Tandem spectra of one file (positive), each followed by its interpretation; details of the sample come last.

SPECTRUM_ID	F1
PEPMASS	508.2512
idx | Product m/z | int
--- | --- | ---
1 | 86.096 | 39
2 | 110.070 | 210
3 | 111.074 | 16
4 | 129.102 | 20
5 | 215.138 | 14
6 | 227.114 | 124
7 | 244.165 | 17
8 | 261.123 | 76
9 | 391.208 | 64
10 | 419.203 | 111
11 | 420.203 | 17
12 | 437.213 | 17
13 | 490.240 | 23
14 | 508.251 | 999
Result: Ion C22H34N7O7+, likely [M+H]+ of C22H33N7O7; structure open. Likely class: Polypeptides. This scan alone may not settle the call. Observed at 84 s.
Possible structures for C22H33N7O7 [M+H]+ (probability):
  CCC(C)C(NC(=O)CNC(=O)C1CCC(=O)N1)C(=O)NC(Cc1cnc[nH]1)C(=O)NC(C)C(=O)O (in silico): 0.17
  something else: 0.83
Peaks:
  86.096 C5H12N+
  110.070 C5H8N3+
  129.102 C6H13N2O+
  215.138 C10H19N2O3+
  227.114 C9H15N4O3+
  244.165 C11H22N3O3+
  261.123 C14H17N2O3+
  391.208 C18H27N6O4+
  419.203 C19H27N6O5+ loss of C3H7NO2
  437.213 C19H29N6O6+ loss of C3H5NO
  490.240 C22H32N7O6+ loss of H2O
  508.251 precursor

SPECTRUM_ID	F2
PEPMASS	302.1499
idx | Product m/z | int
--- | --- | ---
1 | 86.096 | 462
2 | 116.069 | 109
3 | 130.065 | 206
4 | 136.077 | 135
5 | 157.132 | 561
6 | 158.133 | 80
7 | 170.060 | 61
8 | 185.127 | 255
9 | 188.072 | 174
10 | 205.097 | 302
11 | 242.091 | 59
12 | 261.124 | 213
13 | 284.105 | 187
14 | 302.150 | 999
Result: Ion formula C16H20N3O3+; adduct and structure open. Observed at 84 s.

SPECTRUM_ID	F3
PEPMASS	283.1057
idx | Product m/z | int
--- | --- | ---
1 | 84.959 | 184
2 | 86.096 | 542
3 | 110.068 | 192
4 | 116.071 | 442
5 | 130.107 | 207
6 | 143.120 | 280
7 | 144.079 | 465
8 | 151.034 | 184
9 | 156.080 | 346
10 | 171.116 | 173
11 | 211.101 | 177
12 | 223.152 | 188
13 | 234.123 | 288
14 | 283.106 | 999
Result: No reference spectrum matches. No confident formula. Small ions: 156.080 C11H10N+, 86.096 C5H12N+. Often a marker: 86.096 (leucine or isoleucine immonium); isomers are possible. Observed at 84 s.

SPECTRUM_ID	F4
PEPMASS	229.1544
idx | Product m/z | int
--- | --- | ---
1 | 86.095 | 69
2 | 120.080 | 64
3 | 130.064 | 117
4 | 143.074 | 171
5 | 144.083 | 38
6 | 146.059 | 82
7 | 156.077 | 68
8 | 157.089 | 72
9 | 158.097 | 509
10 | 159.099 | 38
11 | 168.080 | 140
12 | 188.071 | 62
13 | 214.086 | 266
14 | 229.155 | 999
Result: Best ion formula, uncertain: C11H21N2O3+. This scan alone may not settle the call. Observed at 86 s.
Peaks:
  120.080 C8H10N+
  130.064 C9H8N+ loss of C2H13NO3
  157.089 C11H11N+•
  158.097 C11H12N+ loss of H9NO3
  229.155 precursor

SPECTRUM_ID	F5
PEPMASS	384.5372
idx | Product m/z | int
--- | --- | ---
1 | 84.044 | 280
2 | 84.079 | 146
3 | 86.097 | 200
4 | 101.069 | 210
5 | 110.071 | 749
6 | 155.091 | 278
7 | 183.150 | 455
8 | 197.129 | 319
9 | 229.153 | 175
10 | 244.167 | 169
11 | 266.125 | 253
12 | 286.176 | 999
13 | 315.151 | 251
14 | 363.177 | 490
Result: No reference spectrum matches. No confident formula. Small ions: 110.071 C5H8N3+, 84.044 C4H6NO+. Often a marker: 110.071 (histidine immonium), 84.044 (glutamate or glutamine fragment); isomers are possible. Observed at 88 s.

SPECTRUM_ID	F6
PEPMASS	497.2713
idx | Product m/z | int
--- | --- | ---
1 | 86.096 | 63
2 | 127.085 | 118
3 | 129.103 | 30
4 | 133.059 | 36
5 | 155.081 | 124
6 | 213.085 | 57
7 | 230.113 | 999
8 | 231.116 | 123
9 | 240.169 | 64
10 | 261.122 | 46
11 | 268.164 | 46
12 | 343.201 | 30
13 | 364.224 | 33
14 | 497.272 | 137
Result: [M+H]+ of C22H36N6O7; a weak lead is CCC(C)C(NC(=O)C1CCCN1C(=O)CN)C(=O)N1CCCC1C(=O)NC(CC(N)=O)C(=O)O or something close to it. Observed at 91 s.
Possible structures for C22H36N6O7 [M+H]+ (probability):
  CCC(C)C(NC(=O)C1CCCN1C(=O)CN)C(=O)N1CCCC1C(=O)NC(CC(N)=O)C(=O)O: 0.30
  CC(C)CC(NC(=O)C1CCCN1C(=O)CN)C(=O)N1CCCC1C(=O)NC(CC(N)=O)C(=O)O (in silico): 0.10
  something else: 0.60
Peaks:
  86.096 C5H12N+
  155.081 C7H11N2O2+
  230.113 C9H16N3O4+
  240.169 C12H22N3O2+
  261.122 C14H17N2O3+
  497.272 precursor

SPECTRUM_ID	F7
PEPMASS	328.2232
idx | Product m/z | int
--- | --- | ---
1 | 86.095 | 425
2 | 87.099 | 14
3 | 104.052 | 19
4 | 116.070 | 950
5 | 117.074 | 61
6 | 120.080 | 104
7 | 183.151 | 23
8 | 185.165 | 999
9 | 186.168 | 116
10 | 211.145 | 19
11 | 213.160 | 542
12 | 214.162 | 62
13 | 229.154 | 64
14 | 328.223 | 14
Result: [M+H]+ of C16H29N3O4; a weak lead is Ile-Val-Pro, CCC(C)C(N)C(=O)NC(C(=O)N1CCCC1C(=O)O)C(C)C or something close to it. Likely class: Carboxylic acids and derivatives. Observed at 93 s.
Possible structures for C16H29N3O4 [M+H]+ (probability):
  Val-Leu-Pro, CC(C)CC(NC(=O)C(N)C(C)C)C(=O)N1CCCC1C(=O)O: 0.29
  Val-Ile-Pro, CCC(C)C(NC(=O)C(N)C(C)C)C(=O)N1CCCC1C(=O)O: 0.14
  Ile-Val-Pro, CCC(C)C(N)C(=O)NC(C(=O)N1CCCC1C(=O)O)C(C)C: 0.06
  Leu-Val-Pro, CC(C)CC(N)C(=O)NC(C(=O)N1CCCC1C(=O)O)C(C)C: 0.05
  something else: 0.46
Peaks:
  86.095 C5H12N+
  116.070 C5H10NO2+
  120.080 C8H10N+
  185.165 C10H21N2O+
  213.160 C11H21N2O2+
  229.154 C11H21N2O3+ loss of C5H9NO
  328.223 precursor

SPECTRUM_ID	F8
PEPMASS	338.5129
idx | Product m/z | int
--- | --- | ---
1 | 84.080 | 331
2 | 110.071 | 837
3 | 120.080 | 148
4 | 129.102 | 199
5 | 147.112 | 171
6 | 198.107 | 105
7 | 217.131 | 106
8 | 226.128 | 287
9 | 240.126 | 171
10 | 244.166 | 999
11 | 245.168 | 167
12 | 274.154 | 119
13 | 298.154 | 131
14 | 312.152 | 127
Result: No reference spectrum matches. No confident formula. Small ions: 129.102 C6H13N2O+, 120.080 C8H10N+, 110.071 C5H8N3+, 84.080 C5H10N+. Often a marker: 110.071 (histidine immonium), 84.080 (lysine or pipecolate immonium); isomers are possible. Observed at 93 s.

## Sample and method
Source: Escherichia coli
MS platform: maXis 4G
Extract: solid-phase extraction, methanol eluate
Medium: tryptic soy broth
Material: culture supernatant
Title: AMG Bloom Attack
Keywords: bacteria, cultures, bloom
